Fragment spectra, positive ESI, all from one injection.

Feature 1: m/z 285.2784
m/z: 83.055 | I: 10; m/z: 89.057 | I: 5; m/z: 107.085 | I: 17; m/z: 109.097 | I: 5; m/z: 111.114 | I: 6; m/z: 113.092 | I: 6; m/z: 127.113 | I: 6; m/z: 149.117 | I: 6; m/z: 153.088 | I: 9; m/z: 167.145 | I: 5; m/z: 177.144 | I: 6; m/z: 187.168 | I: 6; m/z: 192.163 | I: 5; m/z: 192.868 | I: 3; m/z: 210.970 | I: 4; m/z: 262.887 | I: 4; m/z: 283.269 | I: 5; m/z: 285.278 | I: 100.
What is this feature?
Best ion formula, uncertain: C18H37O2+. RT = 11.3 min

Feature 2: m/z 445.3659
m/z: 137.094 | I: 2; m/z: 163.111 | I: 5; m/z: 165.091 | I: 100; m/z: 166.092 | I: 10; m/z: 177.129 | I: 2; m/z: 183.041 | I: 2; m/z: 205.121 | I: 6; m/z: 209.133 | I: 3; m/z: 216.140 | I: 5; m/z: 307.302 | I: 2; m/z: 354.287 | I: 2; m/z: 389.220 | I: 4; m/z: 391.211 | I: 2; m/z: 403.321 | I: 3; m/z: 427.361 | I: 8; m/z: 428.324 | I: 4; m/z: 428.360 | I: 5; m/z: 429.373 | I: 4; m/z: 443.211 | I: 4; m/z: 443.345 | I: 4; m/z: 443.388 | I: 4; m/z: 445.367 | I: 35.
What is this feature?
Ion C29H49O3+, likely [M+H]+ of C29H48O3; structure open. This scan alone may not settle the call. RT = 11.3 min.
Peaks: 163.111: C11H15O+; 165.091: C10H13O2+; 205.121: C13H17O2+; 445.367: C29H49O3+ precursor

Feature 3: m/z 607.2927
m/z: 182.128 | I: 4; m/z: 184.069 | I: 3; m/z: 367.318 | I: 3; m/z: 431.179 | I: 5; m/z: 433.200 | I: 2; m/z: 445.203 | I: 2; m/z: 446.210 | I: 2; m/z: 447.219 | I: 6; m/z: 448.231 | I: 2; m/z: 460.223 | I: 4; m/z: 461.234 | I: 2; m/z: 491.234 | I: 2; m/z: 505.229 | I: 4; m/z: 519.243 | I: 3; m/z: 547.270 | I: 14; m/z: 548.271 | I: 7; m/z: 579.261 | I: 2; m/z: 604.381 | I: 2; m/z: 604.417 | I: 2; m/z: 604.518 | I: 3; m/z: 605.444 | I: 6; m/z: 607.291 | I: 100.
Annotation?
Losses from the precursor: C2H4 to 579.261, C2H4O2 to 547.270, C6H10O4 to 461.234. RT = 11.2 min

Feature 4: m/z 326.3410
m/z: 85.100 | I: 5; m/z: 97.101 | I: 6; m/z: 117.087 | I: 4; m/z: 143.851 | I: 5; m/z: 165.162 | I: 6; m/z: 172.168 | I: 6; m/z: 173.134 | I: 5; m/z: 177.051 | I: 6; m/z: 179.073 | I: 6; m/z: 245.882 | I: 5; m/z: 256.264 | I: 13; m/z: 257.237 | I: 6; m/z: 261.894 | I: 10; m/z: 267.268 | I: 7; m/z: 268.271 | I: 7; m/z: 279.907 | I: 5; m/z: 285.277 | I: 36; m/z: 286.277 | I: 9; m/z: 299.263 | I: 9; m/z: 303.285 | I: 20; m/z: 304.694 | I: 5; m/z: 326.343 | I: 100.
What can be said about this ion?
Losses from the precursor: C3H9N to 267.268. By mass alone: 97.101 C7H13+, 85.100 C6H13+. RT = 11.3 min

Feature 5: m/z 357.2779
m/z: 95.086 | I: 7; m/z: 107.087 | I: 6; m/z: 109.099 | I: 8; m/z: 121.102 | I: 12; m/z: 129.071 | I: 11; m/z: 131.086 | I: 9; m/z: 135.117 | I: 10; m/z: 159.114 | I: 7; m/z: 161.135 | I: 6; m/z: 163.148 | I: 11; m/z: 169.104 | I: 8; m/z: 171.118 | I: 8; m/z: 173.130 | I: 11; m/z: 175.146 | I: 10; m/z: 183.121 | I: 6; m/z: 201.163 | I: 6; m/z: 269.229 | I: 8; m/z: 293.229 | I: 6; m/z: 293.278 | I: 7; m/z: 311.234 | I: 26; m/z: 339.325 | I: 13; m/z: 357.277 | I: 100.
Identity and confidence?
Composition C24H37O2+; not identified further. RT = 11.3 min

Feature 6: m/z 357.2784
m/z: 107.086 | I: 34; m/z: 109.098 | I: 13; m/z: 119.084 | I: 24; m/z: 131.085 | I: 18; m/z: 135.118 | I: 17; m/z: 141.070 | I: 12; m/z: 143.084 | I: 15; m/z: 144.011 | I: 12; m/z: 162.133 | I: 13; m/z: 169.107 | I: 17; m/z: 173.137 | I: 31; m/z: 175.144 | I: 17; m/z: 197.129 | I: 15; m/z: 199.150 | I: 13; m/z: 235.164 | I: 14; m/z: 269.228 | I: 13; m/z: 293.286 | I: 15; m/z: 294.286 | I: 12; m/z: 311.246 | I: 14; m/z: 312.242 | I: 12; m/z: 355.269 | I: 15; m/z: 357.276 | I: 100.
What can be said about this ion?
Best ion formula, uncertain: C24H37O2+. Much of the strong signal is not assigned to this ion. RT = 11.3 min

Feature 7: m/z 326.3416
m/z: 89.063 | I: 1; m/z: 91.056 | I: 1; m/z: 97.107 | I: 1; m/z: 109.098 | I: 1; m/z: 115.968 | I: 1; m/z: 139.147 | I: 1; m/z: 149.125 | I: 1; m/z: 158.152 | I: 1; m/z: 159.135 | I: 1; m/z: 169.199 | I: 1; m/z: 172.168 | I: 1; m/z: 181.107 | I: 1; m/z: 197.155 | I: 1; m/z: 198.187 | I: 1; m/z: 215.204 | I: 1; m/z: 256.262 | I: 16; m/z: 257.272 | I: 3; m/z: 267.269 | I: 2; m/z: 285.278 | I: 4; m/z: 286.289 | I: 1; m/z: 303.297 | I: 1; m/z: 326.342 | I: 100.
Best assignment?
Likely amylamine-C16:0, CCCCCCCCCCCCCCCC(=O)NCCCCC or a close isomer (C21H43NO, [M+H]+). RT = 11.2 min.
Structure candidates for C21H43NO [M+H]+, most likely first: amylamine-C16:0, CCCCCCCCCCCCCCCC(=O)NCCCCC (13%); N-(3-methylbutyl)hexadecanamide, CCCCCCCCCCCCCCCC(=O)NCCC(C)C (4%); CCCCCCCCCCCCCCCC(=O)NCC(C)CC (in silico) (3%); none of these (80%)
Peaks: 139.147: C10H19+; 256.262: C16H34NO+ (C5H10 lost); 326.342: C21H44NO+ precursor

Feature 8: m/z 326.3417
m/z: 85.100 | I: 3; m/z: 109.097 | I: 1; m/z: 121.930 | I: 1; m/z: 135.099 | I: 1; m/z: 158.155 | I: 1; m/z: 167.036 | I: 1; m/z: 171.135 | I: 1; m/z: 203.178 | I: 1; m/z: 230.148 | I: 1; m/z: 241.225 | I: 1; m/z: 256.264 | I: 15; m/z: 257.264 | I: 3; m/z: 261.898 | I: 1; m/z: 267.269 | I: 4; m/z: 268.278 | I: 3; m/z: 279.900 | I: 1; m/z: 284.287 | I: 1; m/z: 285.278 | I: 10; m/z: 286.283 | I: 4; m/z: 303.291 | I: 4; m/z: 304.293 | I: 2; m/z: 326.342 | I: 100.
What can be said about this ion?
Composition C21H44NO+; not identified further. This scan alone may not settle the call. RT = 11.2 min

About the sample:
Source: Mus musculus
Mass spectrometer: Bruker impact HD (Q-TOF)
Preparation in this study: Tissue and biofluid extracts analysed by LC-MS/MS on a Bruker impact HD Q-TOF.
Sample metadata: time: embryonic day 17.5
Study: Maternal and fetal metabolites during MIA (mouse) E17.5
